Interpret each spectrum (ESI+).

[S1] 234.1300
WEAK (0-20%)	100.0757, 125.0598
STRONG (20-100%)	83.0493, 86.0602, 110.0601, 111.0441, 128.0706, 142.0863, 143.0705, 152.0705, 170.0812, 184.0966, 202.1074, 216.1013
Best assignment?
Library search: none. No formula scored well. RT = 2.3 min

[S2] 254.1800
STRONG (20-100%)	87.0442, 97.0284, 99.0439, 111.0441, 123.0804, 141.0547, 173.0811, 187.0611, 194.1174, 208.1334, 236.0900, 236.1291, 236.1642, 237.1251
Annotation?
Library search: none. No formula scored well. RT = 2.3 min

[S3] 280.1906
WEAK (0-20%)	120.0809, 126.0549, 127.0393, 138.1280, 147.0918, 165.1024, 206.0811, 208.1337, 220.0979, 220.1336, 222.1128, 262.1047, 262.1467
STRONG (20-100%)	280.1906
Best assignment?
Ion formula probably C16H26NO3+. Confidence 0.79. RT = 2.3 min.
Peak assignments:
120.0809 = C8H10N+
126.0549 = C6H8NO2+
127.0393 = C6H7O3+
138.1280 = C9H16N+
208.1337 = C12H18NO2+ loss of C4H8O
220.1336 = C13H18NO2+ loss of C3H8O
222.1128 = C12H16NO3+ loss of C4H10
280.1906 = C16H26NO3+ precursor

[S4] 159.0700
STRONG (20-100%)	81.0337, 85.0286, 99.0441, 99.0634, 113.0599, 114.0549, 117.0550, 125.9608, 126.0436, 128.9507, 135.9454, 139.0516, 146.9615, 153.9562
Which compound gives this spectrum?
Reads as inorganic or metal-containing ion. A better scan would help confirm this. Confidence 0.78. RT = 2.4 min

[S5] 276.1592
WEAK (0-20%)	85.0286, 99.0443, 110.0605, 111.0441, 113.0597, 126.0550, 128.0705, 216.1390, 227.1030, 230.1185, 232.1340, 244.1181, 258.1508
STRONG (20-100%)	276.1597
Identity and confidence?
Ion formula probably C16H22NO3+. Confidence 0.82. RT = 2.4 min.
Peak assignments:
85.0286 = C4H5O2+
99.0443 = C5H7O2+
110.0605 = C6H8NO+
111.0441 = C6H7O2+
113.0597 = C6H9O2+
126.0550 = C6H8NO2+
128.0705 = C6H10NO2+
216.1390 = C14H18NO+ loss of C2H4O2
230.1185 = C14H16NO2+ loss of C2H6O
232.1340 = C14H18NO2+ loss of C2H4O
276.1597 = C16H22NO3+ precursor

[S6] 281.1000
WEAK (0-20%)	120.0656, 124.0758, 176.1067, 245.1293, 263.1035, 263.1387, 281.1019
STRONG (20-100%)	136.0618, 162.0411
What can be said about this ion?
Tentatively 3-hydroxy-2-(7H-purin-6-ylcarbamoylamino)butanoic acid, CC(O)C(NC(=O)Nc1ncnc2nc[nH]c12)C(=O)O (C10H12N6O4, [M+H]+). Confidence 0.65. RT = 2.4 min.
Peak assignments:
120.0656 = C4H10NO3+
124.0758 = C7H10NO+
136.0618 = C5H6N5+
162.0411 = C6H4N5O+
281.1019 = C10H13N6O4+ precursor
Structure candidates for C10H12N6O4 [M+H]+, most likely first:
3-hydroxy-2-(7H-purin-6-ylcarbamoylamino)butanoic acid, CC(O)C(NC(=O)Nc1ncnc2nc[nH]c12)C(=O)O 65%
none of these 35%

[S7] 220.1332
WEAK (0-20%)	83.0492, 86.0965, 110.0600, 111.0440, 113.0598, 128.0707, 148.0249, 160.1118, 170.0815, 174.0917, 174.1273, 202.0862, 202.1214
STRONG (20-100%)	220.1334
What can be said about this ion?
Ion formula probably C13H18NO2+. Confidence 0.71. RT = 2.4 min.
Peak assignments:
83.0492 = C5H7O+
86.0965 = C5H12N+
110.0600 = C6H8NO+
111.0440 = C6H7O2+
113.0598 = C6H9O2+
128.0707 = C6H10NO2+ loss of C7H8
160.1118 = C11H14N+ loss of C2H4O2
174.0917 = C11H12NO+ loss of C2H6O
174.1273 = C12H16N+ loss of CH2O2
220.1334 = C13H18NO2+ precursor
Structure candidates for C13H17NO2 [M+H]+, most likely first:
Dihydrosecurinine, O=C1CC2=CCC3CC2(O1)C1CCCCN31 19%
Pethidinic acid, CN1CCC(C(=O)O)(c2ccccc2)CC1 4%
none of these 77%

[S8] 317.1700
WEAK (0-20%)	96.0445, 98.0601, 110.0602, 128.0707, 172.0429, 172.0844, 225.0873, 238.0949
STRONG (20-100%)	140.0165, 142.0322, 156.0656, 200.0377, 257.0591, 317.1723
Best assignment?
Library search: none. No formula scored well. Low-mass fragments fit 156.0656 C7H10NO3+, 128.0707 C6H10NO2+, 110.0602 C6H8NO+, 98.0601 C5H8NO+, 96.0445 C5H6NO+. RT = 2.5 min

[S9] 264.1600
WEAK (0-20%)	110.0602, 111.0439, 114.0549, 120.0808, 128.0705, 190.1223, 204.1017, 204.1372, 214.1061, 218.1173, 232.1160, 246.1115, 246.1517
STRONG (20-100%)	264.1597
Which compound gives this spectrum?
Ion formula probably C15H22NO3+. Confidence 0.81. RT = 2.5 min.
Peak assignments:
110.0602 = C6H8NO+
111.0439 = C6H7O2+
114.0549 = C5H8NO2+
120.0808 = C8H10N+
128.0705 = C6H10NO2+
190.1223 = C12H16NO+ loss of C3H6O2
204.1017 = C12H14NO2+ loss of C3H8O
218.1173 = C13H16NO2+ loss of C2H6O
264.1597 = C15H22NO3+ precursor

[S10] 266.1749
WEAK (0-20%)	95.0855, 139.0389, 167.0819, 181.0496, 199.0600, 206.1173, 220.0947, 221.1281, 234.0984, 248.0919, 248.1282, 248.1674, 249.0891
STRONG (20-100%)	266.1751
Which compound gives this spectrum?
The ion is C15H24NO3+. RT = 2.5 min

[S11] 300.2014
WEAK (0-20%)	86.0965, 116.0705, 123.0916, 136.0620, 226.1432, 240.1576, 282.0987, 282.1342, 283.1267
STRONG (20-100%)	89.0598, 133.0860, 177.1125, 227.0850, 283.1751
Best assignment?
Likely Hexaethylene glycol, OCCOCCOCCOCCOCCOCCO (C12H26O7, [M+NH4]+). Class: Organooxygen compounds. Confidence 0.87. RT = 2.5 min.
Peak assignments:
89.0598 = C4H9O2+ from *CCOCCO
133.0860 = C6H13O3+ from *CCOCCOCCO
283.1751 = C12H27O7+ loss of NH3
Structure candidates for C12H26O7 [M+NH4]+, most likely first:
Hexaethylene glycol, OCCOCCOCCOCCOCCOCCO 87%
none of these 13%

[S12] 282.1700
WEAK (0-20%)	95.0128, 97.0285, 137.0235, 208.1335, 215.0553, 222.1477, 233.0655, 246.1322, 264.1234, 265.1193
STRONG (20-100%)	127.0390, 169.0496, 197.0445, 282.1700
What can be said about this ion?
The ion is C15H24NO4+. RT = 2.5 min

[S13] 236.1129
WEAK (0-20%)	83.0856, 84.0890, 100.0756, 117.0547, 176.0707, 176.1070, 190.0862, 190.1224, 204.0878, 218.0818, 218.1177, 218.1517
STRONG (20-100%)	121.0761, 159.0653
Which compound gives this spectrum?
Likely triacetin, CC(=O)OCC(COC(C)=O)OC(C)=O (C9H14O6, [M+NH4]+). Confidence 0.78. RT = 2.5 min.
Peak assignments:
159.0653 = C7H11O4+ loss of C2H7NO2
Structure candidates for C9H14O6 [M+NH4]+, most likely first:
triacetin, CC(=O)OCC(COC(C)=O)OC(C)=O 78%
1,1-diacetyloxypropan-2-yl acetate, CC(=O)OC(C)C(OC(C)=O)OC(C)=O 4%
none of these 18%

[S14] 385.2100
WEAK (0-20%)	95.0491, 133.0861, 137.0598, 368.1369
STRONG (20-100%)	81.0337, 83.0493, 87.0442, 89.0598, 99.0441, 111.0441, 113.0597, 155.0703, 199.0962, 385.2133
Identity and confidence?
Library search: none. No formula scored well. Low-mass fragments fit 155.0703 C8H11O3+, 133.0861 C6H13O3+, 113.0597 C6H9O2+, 111.0441 C6H7O2+, 99.0441 C5H7O2+, 95.0491 C6H7O+, 89.0598 C4H9O2+, 87.0442 C4H7O2+, 83.0493 C5H7O+, 81.0337 C5H5O+. Often a marker: 133.0861 (polyethylene glycol unit), 89.0598 (polyethylene glycol unit); isomers are possible. RT = 2.5 min

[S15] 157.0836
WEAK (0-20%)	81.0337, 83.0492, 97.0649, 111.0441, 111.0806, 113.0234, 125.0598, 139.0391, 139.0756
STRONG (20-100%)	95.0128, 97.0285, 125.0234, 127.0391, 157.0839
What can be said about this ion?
Ion formula probably C6H14NaO3+. Another ion of the same compound would help confirm this. Much of the strong signal is not assigned to this ion. RT = 2.5 min

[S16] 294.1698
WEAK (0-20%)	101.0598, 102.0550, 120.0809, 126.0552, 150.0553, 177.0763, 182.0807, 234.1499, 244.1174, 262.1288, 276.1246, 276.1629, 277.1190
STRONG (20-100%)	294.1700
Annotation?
Ion formula probably C16H24NO4+. Confidence 0.80. RT = 2.6 min.
Peak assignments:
101.0598 = C5H9O2+
102.0550 = C4H8NO2+
120.0809 = C8H10N+
126.0552 = C6H8NO2+
150.0553 = C8H8NO2+
182.0807 = C9H12NO3+
234.1499 = C14H20NO2+ loss of C2H4O2
294.1700 = C16H24NO4+ precursor

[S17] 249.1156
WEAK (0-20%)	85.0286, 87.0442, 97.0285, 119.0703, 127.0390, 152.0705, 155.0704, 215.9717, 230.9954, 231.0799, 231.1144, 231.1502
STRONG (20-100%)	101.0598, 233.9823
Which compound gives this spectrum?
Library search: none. Tentative formulas, best first: C11H21O4S+ 0.23. Low-mass fragments fit 119.0703 C5H11O3+, 101.0598 C5H9O2+, 87.0442 C4H7O2+. RT = 2.6 min

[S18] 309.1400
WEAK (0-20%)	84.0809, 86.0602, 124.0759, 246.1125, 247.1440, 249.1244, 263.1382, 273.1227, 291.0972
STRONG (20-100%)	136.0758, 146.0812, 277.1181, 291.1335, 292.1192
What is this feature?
Reads as metal adduct ion. Confidence 0.55. RT = 2.6 min

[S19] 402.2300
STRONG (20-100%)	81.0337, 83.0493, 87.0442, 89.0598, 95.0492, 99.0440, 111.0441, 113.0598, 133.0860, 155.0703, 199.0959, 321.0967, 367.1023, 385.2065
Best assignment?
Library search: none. Tentative formulas, best first: C20H36NO5S+ 0.67. Assuming C20H36NO5S+: assigned ions: 199.0959 C10H15O4+, 155.0703 C8H11O3+, 113.0598 C6H9O2+, 111.0441 C6H7O2+, 99.0440 C5H7O2+, 95.0492 C6H7O+, 87.0442 C4H7O2+, 83.0493 C5H7O+, 81.0337 C5H5O+. RT = 2.6 min

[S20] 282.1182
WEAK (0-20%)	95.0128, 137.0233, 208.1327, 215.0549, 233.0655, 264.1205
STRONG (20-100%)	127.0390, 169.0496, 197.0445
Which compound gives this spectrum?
Ion C10H20NO8+, likely [M+NH4]+ of C10H16O8; structure open. Confidence 0.89. RT = 2.6 min.
Peak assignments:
127.0390 = C6H7O3+
137.0233 = C7H5O3+
169.0496 = C8H9O4+
197.0445 = C9H9O5+ loss of CH11NO3
215.0549 = C9H11O6+ loss of CH9NO2
233.0655 = C9H13O7+ loss of CH7NO

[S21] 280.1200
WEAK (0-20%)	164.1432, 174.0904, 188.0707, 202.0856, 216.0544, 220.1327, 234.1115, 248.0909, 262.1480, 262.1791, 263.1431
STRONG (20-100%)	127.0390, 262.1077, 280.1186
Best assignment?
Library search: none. No formula scored well. Low-mass fragments fit 164.1432 C11H18N+. RT = 2.6 min

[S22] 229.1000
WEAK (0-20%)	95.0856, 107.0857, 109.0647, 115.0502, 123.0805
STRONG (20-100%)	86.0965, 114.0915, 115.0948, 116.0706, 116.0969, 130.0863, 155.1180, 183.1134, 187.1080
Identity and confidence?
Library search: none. Tentative formulas, best first: C10H17N2O2S+ 0.09. Low-mass fragments fit 155.1180 C8H15N2O+, 130.0863 C6H12NO2+, 123.0805 C8H11O+, 116.0706 C5H10NO2+, 115.0502 C4H7N2O2+, 114.0915 C6H12NO+, 109.0647 C7H9O+, 107.0857 C8H11+, 95.0856 C7H11+, 86.0965 C5H12N+. Often a marker: 86.0965 (leucine or isoleucine immonium); isomers are possible. RT = 2.6 min

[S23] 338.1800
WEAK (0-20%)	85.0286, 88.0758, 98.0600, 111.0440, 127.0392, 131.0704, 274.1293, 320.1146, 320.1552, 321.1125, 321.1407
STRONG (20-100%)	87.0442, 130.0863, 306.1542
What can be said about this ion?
Ion C14H28NO8+, likely [M+H]+ of C14H27NO8; structure open. A better scan would help confirm this. Confidence 0.77. RT = 2.7 min.
Peak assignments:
85.0286 = C4H5O2+
87.0442 = C4H7O2+
88.0758 = C4H10NO+
98.0600 = C5H8NO+
111.0440 = C6H7O2+
127.0392 = C6H7O3+
130.0863 = C6H12NO2+
131.0704 = C6H11O3+
274.1293 = C12H20NO6+ loss of C2H8O2
306.1542 = C13H24NO7+ loss of CH4O

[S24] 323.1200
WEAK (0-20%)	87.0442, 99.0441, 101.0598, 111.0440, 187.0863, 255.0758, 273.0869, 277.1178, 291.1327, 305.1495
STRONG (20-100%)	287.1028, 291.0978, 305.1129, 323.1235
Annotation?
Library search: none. No formula scored well. Low-mass fragments fit 111.0440 C6H7O2+, 101.0598 C5H9O2+, 99.0441 C5H7O2+, 87.0442 C4H7O2+. RT = 2.7 min

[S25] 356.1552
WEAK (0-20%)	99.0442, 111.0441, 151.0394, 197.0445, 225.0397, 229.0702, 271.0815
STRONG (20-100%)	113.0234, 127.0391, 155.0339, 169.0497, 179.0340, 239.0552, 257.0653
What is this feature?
Ion C13H26NO10+, likely [M+NH4]+ of C13H22O10; structure open. Confidence 0.89. RT = 2.7 min.
Peak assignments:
99.0442 = C5H7O2+
111.0441 = C6H7O2+
113.0234 = C5H5O3+
127.0391 = C6H7O3+
151.0394 = C8H7O3+
155.0339 = C7H7O4+
169.0497 = C8H9O4+
179.0340 = C9H7O4+
225.0397 = C10H9O6+
229.0702 = C10H13O6+
239.0552 = C11H11O6+
257.0653 = C11H13O7+ loss of C2H13NO3
271.0815 = C12H15O7+ loss of CH11NO3

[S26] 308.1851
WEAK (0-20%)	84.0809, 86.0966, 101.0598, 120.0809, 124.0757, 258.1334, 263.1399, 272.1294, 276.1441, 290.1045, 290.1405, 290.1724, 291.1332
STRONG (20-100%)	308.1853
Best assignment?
Ion formula probably C17H26NO4+. A better scan would help confirm this. RT = 2.7 min

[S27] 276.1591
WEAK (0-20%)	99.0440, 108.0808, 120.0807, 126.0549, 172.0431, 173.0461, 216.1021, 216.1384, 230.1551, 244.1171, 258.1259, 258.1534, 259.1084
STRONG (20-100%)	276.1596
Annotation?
The ion is C16H22NO3+. Confidence 1.00. RT = 2.7 min.
Peak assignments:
99.0440 = C5H7O2+
108.0808 = C7H10N+
120.0807 = C8H10N+
126.0549 = C6H8NO2+
216.1021 = C13H14NO2+ loss of C3H8O
216.1384 = C14H18NO+ loss of C2H4O2
258.1259 = C16H18O3+•
276.1596 = C16H22NO3+ precursor

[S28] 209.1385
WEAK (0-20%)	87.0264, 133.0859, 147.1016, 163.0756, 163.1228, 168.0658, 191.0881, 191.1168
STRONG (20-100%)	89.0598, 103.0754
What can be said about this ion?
Likely COCCOCCOCCOCCO (C9H20O5, [M+H]+). Confidence 0.82. RT = 2.7 min.
Peak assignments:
89.0598 = C4H9O2+
103.0754 = C5H11O2+ from *CCOCCOC
133.0859 = C6H13O3+ loss of C3H8O2
147.1016 = C7H15O3+ from *CCOCCOCCOC
Structure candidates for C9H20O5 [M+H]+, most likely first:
COCCOCCOCCOCCO 82%
none of these 18%

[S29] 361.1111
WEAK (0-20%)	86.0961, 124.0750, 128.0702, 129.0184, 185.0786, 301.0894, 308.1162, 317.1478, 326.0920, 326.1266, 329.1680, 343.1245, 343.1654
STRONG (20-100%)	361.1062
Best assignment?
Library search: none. No formula scored well. Precursor loses C2H4O2 to 301.0894, C6H8O6 to 185.0786. Low-mass fragments fit 129.0184 C5H5O4+, 86.0961 C5H12N+. Often a marker: 86.0961 (leucine or isoleucine immonium); isomers are possible. RT = 2.7 min

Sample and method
Source given for the study: environmental samples
Instrument: Q Exactive
Study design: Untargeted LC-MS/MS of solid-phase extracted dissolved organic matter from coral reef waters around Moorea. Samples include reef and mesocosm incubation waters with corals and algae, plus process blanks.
Extract: solid-phase extraction (PPL)
Setting: coral reef, Moorea
Material: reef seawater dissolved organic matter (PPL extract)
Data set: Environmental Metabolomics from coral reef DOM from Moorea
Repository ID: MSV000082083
